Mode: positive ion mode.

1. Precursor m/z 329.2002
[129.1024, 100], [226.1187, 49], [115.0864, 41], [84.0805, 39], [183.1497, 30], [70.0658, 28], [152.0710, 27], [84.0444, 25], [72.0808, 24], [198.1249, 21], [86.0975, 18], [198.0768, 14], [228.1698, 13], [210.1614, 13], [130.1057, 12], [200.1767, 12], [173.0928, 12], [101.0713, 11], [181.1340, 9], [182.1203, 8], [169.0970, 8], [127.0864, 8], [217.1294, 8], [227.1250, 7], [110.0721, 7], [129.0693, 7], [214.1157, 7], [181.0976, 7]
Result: By mass alone: 152.0710 C8H10NO2+, 129.1024 C6H13N2O+, 129.0693 C10H9+, 115.0864 C5H11N2O+, 101.0713 C4H9N2O+, 84.0805 C5H10N+, 84.0444 C4H6NO+, 72.0808 C4H10N+, 70.0658 C4H8N+. It comes off at 3.1 min.

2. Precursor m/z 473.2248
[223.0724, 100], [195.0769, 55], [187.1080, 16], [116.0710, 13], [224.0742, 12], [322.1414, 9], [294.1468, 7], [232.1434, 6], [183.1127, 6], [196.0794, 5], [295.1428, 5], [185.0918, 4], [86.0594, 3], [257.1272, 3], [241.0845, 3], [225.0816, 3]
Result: Ranked ion formulas (unconfirmed): C20H33N4O9+ (score 0.09, explains 91%). By mass alone: 116.0710 C5H10NO2+. It comes off at 3.1 min.

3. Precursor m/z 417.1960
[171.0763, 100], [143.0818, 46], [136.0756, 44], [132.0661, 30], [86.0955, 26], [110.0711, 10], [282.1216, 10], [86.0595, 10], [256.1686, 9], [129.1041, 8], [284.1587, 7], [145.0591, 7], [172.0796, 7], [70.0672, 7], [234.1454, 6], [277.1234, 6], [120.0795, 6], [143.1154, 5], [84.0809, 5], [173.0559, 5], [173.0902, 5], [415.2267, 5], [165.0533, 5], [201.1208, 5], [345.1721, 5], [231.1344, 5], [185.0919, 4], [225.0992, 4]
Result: Best ion formula, uncertain: C17H29N4O8+. A better scan would help confirm this. It comes off at 3.1 min.
Peak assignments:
  84.0809 C5H10N+
  86.0595 C4H8NO+
  86.0955 C5H12N+
  110.0711 C5H8N3+
  132.0661 C5H10NO3+
  136.0756 C8H10NO+
  143.0818 C6H11N2O2+
  171.0763 C7H11N2O3+
  173.0559 C6H9N2O4+
  185.0919 C8H13N2O3+
  225.0992 C9H13N4O3+
  231.1344 C10H19N2O4+
  234.1454 C9H20N3O4+

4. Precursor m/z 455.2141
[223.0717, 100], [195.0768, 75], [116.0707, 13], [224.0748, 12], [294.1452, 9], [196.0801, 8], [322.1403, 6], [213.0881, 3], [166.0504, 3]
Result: Best ion formula, uncertain: C20H31N4O8+. Another ion of the same compound would help confirm this. It comes off at 3.1 min.
Peak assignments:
  116.0707 C5H10NO2+
  195.0768 C9H11N2O3+
  223.0717 C10H11N2O4+
  294.1452 C14H20N3O4+
  322.1403 C15H20N3O5+

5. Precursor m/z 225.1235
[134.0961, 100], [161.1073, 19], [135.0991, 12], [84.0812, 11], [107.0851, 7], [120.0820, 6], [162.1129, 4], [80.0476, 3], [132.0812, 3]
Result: Best ion formula, uncertain: C11H17N2O3+. It comes off at 3.2 min.
Peak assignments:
  84.0812 C5H10N+
  107.0851 C8H11+
  134.0961 C9H12N+ loss of C2H5NO3
  161.1073 C10H13N2+ loss of CH2O2 + H2O

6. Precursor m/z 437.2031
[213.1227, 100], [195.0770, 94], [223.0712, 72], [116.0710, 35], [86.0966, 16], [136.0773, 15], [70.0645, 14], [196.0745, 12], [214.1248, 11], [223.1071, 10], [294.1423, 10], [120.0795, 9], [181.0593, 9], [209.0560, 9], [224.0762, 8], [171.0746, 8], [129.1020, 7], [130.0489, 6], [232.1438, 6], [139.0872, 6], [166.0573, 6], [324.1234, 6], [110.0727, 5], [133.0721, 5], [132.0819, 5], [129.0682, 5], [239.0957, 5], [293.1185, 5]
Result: Likely formula C20H28N4O7 ([M+H]+, ion C20H29N4O7+). It comes off at 3.2 min.
Peak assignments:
  70.0645 C4H8N+
  86.0966 C5H12N+
  116.0710 C5H10NO2+
  129.1020 C6H13N2O+
  139.0872 C7H11N2O+
  195.0770 C9H11N2O3+
  196.0745 C11H8N4+•
  209.0560 C9H9N2O4+
  213.1227 C10H17N2O3+
  223.0712 C10H11N2O4+
  223.1071 C11H15N2O3+
  232.1438 C13H18N3O+
  324.1234 C19H18NO4+

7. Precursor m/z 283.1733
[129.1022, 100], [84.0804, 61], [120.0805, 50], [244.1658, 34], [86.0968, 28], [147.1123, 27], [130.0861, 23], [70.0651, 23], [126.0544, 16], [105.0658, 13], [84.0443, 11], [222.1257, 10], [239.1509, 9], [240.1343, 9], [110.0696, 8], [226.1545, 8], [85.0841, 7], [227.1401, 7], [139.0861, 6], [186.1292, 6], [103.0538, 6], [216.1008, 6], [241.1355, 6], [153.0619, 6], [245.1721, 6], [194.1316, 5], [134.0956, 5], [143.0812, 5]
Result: By mass alone: 147.1123 C6H15N2O2+, 105.0658 C3H9N2O2+, 86.0968 C5H12N+, 84.0804 C5H10N+, 84.0443 C4H6NO+, 70.0651 C4H8N+. It comes off at 3.2 min.

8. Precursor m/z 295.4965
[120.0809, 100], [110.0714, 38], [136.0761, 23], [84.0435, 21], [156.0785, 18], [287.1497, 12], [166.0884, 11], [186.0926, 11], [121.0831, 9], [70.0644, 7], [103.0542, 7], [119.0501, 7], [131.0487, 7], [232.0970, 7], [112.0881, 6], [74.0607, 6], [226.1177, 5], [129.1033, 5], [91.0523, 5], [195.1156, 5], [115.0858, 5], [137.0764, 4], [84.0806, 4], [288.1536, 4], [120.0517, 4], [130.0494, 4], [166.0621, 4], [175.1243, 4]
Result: By mass alone: 84.0435 C4H6NO+, 74.0607 C3H8NO+, 70.0644 C4H8N+. It comes off at 3.2 min.

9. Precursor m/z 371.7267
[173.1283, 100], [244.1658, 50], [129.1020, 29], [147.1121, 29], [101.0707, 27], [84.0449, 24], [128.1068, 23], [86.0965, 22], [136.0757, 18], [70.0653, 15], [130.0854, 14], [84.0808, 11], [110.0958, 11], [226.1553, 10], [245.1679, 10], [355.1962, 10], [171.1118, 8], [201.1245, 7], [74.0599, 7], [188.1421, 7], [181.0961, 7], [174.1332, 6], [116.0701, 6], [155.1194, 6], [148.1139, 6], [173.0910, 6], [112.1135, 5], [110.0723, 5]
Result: By mass alone: 147.1121 C6H15N2O2+, 116.0701 C5H10NO2+, 110.0958 C7H12N+, 101.0707 C4H9N2O+, 86.0965 C5H12N+, 84.0808 C5H10N+, 84.0449 C4H6NO+, 74.0599 C3H8NO+, 70.0653 C4H8N+. It comes off at 3.2 min.

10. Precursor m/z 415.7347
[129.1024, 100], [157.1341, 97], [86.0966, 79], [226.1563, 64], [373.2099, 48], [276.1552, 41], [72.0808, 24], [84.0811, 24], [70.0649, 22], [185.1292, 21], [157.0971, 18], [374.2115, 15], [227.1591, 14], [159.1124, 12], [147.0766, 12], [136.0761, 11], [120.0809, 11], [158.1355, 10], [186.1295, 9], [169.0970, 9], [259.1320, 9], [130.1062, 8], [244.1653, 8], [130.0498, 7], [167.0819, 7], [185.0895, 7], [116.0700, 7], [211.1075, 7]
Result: By mass alone: 157.1341 C8H17N2O+, 147.0766 C5H11N2O3+, 136.0761 C8H10NO+, 130.0498 C5H8NO3+, 129.1024 C6H13N2O+, 120.0809 C8H10N+, 116.0700 C5H10NO2+, 86.0966 C5H12N+, 84.0811 C5H10N+, 72.0808 C4H10N+, 70.0649 C4H8N+. It comes off at 3.2 min.

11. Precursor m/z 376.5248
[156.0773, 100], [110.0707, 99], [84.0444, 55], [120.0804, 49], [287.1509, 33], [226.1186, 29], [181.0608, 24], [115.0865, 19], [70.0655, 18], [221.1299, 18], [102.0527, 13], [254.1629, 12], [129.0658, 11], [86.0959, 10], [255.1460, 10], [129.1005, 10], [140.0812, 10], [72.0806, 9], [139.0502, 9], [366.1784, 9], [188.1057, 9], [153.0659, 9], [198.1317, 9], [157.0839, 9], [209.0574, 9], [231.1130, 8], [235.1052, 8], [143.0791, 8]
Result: By mass alone: 153.0659 C7H9N2O2+, 140.0812 C6H10N3O+, 139.0502 C6H7N2O2+, 129.0658 C5H9N2O2+, 120.0804 C8H10N+, 115.0865 C5H11N2O+, 110.0707 C5H8N3+, 86.0959 C5H12N+, 84.0444 C4H6NO+, 72.0806 C4H10N+, 70.0655 C4H8N+. It comes off at 3.2 min.

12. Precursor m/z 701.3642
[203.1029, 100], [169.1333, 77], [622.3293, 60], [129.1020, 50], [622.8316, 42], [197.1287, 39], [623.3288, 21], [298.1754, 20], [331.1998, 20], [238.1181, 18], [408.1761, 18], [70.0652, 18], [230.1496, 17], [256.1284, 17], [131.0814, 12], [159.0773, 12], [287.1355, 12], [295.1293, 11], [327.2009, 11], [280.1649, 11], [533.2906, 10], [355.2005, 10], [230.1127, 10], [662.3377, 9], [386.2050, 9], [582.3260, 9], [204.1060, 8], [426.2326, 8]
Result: Ranked ion formulas (unconfirmed): C36H48F3N6O5+ (score 0.14, explains 94%). By mass alone: 131.0814 C5H11N2O2+, 70.0652 C4H8N+. It comes off at 3.3 min.

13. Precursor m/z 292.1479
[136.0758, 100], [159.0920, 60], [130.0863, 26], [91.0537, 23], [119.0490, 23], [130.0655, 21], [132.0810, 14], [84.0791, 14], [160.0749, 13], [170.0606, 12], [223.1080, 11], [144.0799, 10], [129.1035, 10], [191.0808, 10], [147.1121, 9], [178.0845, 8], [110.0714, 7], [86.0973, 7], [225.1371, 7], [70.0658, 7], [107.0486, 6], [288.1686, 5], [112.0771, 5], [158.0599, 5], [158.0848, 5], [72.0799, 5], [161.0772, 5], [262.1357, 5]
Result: Ranked ion formulas (unconfirmed): C15H22N3OS+ (score 0.37, explains 67%). By mass alone: 159.0920 C10H11N2+, 147.1121 C6H15N2O2+, 144.0799 C10H10N+, 136.0758 C8H10NO+, 132.0810 C9H10N+, 130.0655 C9H8N+, 91.0537 C7H7+, 86.0973 C5H12N+, 70.0658 C4H8N+. It comes off at 3.3 min.

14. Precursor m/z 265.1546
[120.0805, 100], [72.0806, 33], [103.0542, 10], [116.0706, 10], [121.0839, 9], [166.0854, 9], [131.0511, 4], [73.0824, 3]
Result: Likely formula C14H20N2O3 ([M+H]+, ion C14H21N2O3+). It comes off at 3.3 min.
Peak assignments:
  72.0806 C4H10N+
  103.0542 C8H7+
  116.0706 C5H10NO2+
  120.0805 C8H10N+
  166.0854 C9H12NO2+ loss of C5H9NO
Ranked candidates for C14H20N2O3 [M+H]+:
  Valylphenylalanine, CC(C)C(N)C(=O)NC(Cc1ccccc1)C(=O)O 10%
  other 90%

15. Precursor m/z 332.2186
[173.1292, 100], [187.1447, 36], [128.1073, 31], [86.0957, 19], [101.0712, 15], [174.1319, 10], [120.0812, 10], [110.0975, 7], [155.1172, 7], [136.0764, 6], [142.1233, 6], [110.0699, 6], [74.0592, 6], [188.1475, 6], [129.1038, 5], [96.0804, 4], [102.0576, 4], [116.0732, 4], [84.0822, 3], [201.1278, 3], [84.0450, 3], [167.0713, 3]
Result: Likely formula C15H29N3O5 ([M+H]+, ion C15H30N3O5+). It comes off at 3.4 min.
Peak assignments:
  74.0592 C3H8NO+
  86.0957 C5H12N+
  96.0804 C6H10N+
  101.0712 C4H9N2O+
  120.0812 C8H10N+
  128.1073 C7H14NO+
  136.0764 C8H10NO+
  142.1233 C8H16NO+
  155.1172 C8H15N2O+
  173.1292 C8H17N2O2+
  187.1447 C9H19N2O2+
Ranked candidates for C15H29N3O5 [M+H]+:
  Thr-Val-Ile, CCC(C)C(NC(=O)C(NC(=O)C(N)C(C)O)C(C)C)C(=O)O 19%
  Thr-Val-Leu, CC(C)CC(NC(=O)C(NC(=O)C(N)C(C)O)C(C)C)C(=O)O 17%
  other 64%

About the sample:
Sample origin: Acinonyx jubatus
Mass spectrometer: maXis
Method: C18 positive ESI maXis
Treatment: diet change to new meat diet
Health: healthy
Material: feces
Title: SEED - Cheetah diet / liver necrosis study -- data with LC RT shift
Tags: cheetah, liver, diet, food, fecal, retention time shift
